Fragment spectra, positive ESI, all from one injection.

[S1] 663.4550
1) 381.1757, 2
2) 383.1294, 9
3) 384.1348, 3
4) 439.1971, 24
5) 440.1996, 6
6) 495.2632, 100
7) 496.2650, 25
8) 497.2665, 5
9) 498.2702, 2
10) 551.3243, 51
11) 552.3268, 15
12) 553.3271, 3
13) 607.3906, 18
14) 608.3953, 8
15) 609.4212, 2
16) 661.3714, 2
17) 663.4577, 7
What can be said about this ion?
The ion is C42H64O4P+. This scan alone may not settle the call. Retention time: 472 s.

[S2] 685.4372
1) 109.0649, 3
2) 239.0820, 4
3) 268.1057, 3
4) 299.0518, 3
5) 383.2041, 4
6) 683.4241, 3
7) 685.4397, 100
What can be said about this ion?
The ion is C42H63NaO4P+. Another ion of the same compound would help confirm this. Retention time: 439 s.

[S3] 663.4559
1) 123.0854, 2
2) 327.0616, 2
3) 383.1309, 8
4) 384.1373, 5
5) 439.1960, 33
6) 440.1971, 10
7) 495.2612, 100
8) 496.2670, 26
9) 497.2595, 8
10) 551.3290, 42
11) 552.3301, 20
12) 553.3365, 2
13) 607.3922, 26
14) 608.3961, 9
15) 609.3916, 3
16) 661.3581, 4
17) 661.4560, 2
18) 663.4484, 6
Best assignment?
The ion is C42H64O4P+. This scan alone may not settle the call. Retention time: 469 s.

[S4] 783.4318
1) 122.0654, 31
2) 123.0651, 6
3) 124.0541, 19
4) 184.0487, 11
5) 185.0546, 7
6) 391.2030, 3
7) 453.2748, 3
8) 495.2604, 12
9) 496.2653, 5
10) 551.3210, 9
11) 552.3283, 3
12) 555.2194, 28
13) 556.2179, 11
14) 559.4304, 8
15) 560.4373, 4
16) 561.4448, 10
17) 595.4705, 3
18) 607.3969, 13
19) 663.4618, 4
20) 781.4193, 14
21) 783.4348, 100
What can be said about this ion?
Neutral losses: C6H8O6 to 607.3969. Small ions: 123.0651 C4H11O4+. Retention time: 446 s.

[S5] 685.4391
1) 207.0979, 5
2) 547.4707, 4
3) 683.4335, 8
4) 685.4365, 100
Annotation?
The ion is C42H63NaO4P+. Another ion of the same compound would help confirm this. Retention time: 475 s.

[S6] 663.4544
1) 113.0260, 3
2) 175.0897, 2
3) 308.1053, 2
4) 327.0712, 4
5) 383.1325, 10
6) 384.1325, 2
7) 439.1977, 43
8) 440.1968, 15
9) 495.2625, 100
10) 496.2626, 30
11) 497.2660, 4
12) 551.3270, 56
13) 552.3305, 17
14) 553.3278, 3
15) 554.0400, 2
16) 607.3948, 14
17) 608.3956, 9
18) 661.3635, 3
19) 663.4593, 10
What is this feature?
The ion is C42H64O4P+. This scan alone may not settle the call. Retention time: 471 s.

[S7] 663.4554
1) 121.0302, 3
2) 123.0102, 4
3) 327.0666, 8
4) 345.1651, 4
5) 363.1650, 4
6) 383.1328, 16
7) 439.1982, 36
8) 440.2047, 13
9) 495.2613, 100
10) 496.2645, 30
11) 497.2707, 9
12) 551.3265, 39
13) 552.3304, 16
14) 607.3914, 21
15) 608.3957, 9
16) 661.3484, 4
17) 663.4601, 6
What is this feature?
The ion is C42H64O4P+. This scan alone may not settle the call. Retention time: 508 s.

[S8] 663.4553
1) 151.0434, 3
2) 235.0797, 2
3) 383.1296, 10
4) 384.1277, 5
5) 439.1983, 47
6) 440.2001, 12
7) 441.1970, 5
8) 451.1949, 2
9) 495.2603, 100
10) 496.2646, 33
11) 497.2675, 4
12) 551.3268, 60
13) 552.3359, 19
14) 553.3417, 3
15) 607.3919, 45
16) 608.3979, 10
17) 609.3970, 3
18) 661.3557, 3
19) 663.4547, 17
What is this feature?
The ion is C42H64O4P+. Much of the strong signal is not assigned to this ion. Retention time: 474 s.

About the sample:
Organism: Pseudo-nitzschia multistriata
Instrument: impact HD
Material: cells (endometabolome)
Project: Pseudo-nitzschia multistriata
Keywords: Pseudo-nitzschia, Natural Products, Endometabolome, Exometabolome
